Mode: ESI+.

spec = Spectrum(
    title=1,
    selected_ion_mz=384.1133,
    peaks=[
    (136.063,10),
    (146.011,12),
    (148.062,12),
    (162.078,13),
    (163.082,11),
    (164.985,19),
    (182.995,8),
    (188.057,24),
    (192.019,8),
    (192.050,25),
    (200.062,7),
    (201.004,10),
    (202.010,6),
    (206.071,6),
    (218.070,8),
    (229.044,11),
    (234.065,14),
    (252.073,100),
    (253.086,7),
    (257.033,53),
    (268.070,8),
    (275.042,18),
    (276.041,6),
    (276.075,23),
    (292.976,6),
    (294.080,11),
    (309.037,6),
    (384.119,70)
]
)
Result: Tentatively S-N6-succinyladenosine, O=C(O)CC(Nc1ncnc2c1ncn2C1OC(CO)C(O)C1O)C(=O)O (C14H17N5O8, [M+H]+). Likely class: Purine nucleosides. (p = 0.52). Eluted at 82 s.
Chance of each structure for C14H17N5O8 [M+H]+: S-N6-succinyladenosine, O=C(O)CC(Nc1ncnc2c1ncn2C1OC(CO)C(O)C1O)C(=O)O, p=0.52; other, p=0.48
Assigned peaks: 384.119 precursor; 309.037 C12H9N2O8+ (C2H9N3 lost); 294.080 C8H14N4O8+•; 275.042 C11H7N4O5+; 252.073 C9H10N5O4+; 234.065 C11H10N2O4+•; 206.071 C13H8N3+; 202.010 C5H4N3O6+; 201.004 C7H5O7+; 192.050 C6H10NO6+; 163.082 C4H11N4O3+; 162.078 C7H8N5+; 136.063 C5H6N5+

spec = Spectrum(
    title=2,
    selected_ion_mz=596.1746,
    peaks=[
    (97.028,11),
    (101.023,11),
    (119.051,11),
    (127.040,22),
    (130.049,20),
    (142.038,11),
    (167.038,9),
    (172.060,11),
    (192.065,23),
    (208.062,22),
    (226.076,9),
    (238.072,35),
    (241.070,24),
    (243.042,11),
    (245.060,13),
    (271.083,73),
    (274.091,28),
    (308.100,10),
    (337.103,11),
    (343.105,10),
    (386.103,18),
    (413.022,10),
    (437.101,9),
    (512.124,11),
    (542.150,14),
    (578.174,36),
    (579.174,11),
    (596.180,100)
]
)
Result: By mass alone: 127.040 C6H7O3+, 101.023 C4H5O3+. Eluted at 90 s.

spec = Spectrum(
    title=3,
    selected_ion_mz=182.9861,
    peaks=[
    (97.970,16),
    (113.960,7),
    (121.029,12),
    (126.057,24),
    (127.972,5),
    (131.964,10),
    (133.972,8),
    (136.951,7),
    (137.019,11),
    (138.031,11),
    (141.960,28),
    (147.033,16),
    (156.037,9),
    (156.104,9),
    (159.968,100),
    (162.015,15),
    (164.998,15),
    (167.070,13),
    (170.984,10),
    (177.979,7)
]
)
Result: Reads as inorganic or metal-containing ion. A better scan would help confirm this. (p = 0.77). Eluted at 90 s.

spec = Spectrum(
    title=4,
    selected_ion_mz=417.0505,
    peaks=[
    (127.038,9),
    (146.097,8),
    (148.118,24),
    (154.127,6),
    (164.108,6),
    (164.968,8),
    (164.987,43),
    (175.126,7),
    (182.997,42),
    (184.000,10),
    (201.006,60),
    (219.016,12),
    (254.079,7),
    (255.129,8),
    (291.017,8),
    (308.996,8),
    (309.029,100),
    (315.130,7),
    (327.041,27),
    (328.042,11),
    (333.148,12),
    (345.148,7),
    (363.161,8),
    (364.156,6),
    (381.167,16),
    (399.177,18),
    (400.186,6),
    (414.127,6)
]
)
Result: By mass alone: 164.108 C10H14NO+, 146.097 C10H12N+. Eluted at 85 s.

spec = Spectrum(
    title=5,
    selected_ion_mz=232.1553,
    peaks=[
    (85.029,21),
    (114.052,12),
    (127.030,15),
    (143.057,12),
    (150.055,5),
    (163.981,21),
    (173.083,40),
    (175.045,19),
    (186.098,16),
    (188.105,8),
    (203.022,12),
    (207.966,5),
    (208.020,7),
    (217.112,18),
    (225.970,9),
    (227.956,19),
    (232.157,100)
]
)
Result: The ion is C11H22NO4+. A better scan would help confirm this. Much of the strong signal is not assigned to this ion. Eluted at 79 s.

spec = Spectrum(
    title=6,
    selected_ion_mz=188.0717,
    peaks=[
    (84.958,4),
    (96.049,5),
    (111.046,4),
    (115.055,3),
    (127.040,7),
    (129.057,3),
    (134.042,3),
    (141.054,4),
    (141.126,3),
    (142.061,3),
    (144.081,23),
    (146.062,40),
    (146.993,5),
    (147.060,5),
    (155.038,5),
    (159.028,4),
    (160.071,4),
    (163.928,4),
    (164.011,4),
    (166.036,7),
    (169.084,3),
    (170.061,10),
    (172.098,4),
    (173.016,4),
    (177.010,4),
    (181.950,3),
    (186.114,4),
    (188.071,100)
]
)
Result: The ion is C11H10NO2+. Possibly formed in the source. Eluted at 90 s.

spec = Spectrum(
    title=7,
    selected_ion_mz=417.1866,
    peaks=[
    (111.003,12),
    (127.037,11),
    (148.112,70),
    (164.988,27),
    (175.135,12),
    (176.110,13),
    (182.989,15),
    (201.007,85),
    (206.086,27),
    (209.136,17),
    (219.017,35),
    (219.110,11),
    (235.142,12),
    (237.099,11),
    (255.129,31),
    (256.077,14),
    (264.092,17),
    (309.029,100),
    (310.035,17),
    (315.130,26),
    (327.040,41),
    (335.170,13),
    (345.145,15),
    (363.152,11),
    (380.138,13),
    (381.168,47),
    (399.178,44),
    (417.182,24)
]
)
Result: Mass differences fit H2O to 399.178. By mass alone: 148.112 C10H14N+. Eluted at 80 s.

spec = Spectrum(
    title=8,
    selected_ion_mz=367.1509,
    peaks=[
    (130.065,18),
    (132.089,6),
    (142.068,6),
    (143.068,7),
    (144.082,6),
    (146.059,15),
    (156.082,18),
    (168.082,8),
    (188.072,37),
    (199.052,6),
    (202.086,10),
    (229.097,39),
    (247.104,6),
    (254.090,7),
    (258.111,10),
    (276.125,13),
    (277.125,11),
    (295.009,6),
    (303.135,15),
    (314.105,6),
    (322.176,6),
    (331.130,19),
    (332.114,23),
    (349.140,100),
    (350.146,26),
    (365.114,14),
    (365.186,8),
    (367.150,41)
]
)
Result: Tentatively 1-beta-D-Glucopyranosyl-L-tryptophan, NC(Cc1cn(C2OC(CO)C(O)C(O)C2O)c2ccccc12)C(=O)O (C17H22N2O7, [M+H]+). (p = 0.50). Eluted at 87 s.
Chance of each structure for C17H22N2O7 [M+H]+: 1-beta-D-Glucopyranosyl-L-tryptophan, NC(Cc1cn(C2OC(CO)C(O)C(O)C2O)c2ccccc12)C(=O)O, p=0.50; Tryptophan 2-C-mannoside, NC(Cc1c(C2OC(CO)C(O)C(O)C2O)[nH]c2ccccc12)C(=O)O, p=0.10; NC(Cc1c[nH]c2ccccc12)C(=O)OC1C(O)OC(CO)C(O)C1O, p=0.04; other, p=0.36
Assigned peaks: 367.150 precursor; 349.140 C17H21N2O6+ (H2O lost); 332.114 C17H18NO6+ (H2O + NH3 lost); 331.130 C17H19N2O5+ (2 H2O lost); 314.105 C17H16NO5+ (2 H2O + NH3 lost); 303.135 C16H19N2O4+ (CH2O2 + H2O lost); 276.125 C15H18NO4+ (C2H5NO3 lost); 258.111 C15H16NO3+; 229.097 C13H13N2O2+; 202.086 C12H12NO2+; 188.072 C11H10NO2+; 168.082 C12H10N+; 156.082 C11H10N+; 146.059 C9H8NO+; 144.082 C10H10N+; 130.065 C9H8N+

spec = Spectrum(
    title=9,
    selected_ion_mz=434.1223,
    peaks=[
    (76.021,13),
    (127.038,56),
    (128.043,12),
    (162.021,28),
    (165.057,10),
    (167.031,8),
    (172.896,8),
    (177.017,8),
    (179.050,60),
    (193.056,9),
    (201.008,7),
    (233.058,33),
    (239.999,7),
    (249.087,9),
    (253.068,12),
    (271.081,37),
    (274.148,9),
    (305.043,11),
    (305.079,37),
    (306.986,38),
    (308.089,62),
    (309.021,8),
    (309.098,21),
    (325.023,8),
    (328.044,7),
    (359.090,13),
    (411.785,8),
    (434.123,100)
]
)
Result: Ion C16H24N3O9S+, likely [M+H]+ of C16H23N3O9S; structure open. Likely class: Carboxylic acids and derivatives. A better scan would help confirm this. (p = 0.87). Eluted at 79 s.
Assigned peaks: 434.123 precursor; 359.090 C14H19N2O7S+ (C2H5NO2 lost); 309.098 C15H17O7+; 308.089 C13H14N3O6+; 306.986 C8H7N2O9S+; 305.079 C11H17N2O6S+; 274.148 C13H24NO3S+; 271.081 C12H15O7+; 253.068 C7H13N2O8+; 249.087 C12H13N2O4+; 233.058 C8H13N2O4S+; 201.008 C4H9O7S+; 193.056 C10H11NOS+•; 167.031 C3H7N2O6+; 127.038 C4H5N3O2+•; 76.021 C2H6NS+

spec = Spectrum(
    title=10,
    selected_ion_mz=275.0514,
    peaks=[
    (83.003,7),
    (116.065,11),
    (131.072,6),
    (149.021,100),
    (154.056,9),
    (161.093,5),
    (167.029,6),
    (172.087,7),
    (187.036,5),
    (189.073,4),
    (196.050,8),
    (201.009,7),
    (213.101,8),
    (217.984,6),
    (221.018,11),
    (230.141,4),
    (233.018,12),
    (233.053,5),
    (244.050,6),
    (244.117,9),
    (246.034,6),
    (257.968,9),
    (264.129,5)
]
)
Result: Tentative composition C9H11N2O8+. Possibly formed in the source. (p = 0.59). Eluted at 83 s.
Assigned peaks: 233.018 C7H7NO8+•; 221.018 C9H5N2O5+ (3 H2O lost); 187.036 C6H7N2O5+ (C3H4O3 lost); 167.029 C3H7N2O6+; 149.021 C3H5N2O5+

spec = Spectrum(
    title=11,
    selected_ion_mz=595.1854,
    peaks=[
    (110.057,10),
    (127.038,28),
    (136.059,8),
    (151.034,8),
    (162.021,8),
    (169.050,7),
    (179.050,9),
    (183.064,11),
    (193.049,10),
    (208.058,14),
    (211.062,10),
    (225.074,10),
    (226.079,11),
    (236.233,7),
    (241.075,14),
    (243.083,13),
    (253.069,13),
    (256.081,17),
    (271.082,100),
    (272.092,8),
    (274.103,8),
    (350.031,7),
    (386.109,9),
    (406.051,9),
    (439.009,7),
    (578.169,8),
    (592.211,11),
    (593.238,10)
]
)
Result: Tentative composition C24H35O17+. A better scan would help confirm this. (p = 0.68). Eluted at 84 s.
Assigned peaks: 271.082 C12H15O7+; 243.083 C18H11O+; 226.079 C18H10+•; 211.062 C10H11O5+; 193.049 C10H9O4+; 183.064 C9H11O4+; 179.050 C13H7O+; 169.050 C8H9O4+; 127.038 C6H7O3+

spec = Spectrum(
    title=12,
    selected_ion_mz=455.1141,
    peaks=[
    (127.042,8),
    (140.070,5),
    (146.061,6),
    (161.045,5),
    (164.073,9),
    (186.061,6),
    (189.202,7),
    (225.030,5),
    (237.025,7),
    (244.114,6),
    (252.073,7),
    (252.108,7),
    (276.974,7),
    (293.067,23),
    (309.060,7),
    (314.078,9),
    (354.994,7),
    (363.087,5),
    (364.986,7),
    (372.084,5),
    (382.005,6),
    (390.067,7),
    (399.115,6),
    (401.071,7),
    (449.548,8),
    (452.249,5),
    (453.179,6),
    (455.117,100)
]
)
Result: Tentative composition C18H24NaO12+. A better scan would help confirm this. Eluted at 105 s.

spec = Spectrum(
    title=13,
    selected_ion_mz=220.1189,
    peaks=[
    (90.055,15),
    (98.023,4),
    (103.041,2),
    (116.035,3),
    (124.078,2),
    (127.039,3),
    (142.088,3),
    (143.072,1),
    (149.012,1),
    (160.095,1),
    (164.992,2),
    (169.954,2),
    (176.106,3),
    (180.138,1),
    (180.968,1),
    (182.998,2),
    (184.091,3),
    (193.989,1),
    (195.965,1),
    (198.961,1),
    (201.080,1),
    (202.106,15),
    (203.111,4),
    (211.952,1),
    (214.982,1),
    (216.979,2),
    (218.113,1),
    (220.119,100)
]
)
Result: Tentatively pantothenic acid, CC(C)(CO)C(O)C(=O)NCCC(=O)O (C9H17NO5, [M+H]+). (p = 0.57). Eluted at 82 s.
Chance of each structure for C9H17NO5 [M+H]+: pantothenic acid, CC(C)(CO)C(O)C(=O)NCCC(=O)O, p=0.57; 2-[(2,4-dihydroxy-3,3-dimethylbutanoyl)amino]propanoic acid, CC(NC(=O)C(O)C(C)(C)CO)C(=O)O, p=0.06; other, p=0.37
Assigned peaks: 220.119 precursor; 202.106 C9H16NO4+ (H2O lost); 143.072 C7H11O3+ (C2H7NO2 lost); 127.039 C6H7O3+ (C3H11NO2 lost); 116.035 C4H6NO3+; 103.041 C7H5N+•; 98.023 C4H4NO2+; 90.055 C3H8NO2+

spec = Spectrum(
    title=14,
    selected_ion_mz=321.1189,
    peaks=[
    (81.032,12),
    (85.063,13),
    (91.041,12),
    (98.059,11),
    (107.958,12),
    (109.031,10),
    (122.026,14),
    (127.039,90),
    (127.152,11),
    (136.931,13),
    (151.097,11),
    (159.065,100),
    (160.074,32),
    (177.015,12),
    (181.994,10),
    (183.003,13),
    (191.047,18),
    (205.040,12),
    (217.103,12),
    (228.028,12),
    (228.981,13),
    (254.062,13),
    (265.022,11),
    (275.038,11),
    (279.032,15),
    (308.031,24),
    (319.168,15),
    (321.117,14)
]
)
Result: Tentative composition C13H21O9+. A better scan would help confirm this. Eluted at 94 s.

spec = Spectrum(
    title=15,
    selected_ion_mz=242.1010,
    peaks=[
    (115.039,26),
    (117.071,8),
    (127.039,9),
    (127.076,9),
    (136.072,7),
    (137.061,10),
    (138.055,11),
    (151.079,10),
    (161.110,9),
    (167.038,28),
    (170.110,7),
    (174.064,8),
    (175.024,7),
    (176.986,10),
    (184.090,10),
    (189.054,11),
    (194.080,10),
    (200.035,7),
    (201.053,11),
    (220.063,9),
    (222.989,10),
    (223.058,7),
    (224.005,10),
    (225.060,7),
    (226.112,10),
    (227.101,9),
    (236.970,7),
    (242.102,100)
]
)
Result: The ion is C9H17NNaO5+. Another ion of the same compound would help confirm this. Eluted at 78 s.

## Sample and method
Organism: Mus musculus
MS platform: maXis
Treatment: saline, no Streptococcus
Material: liver
Project: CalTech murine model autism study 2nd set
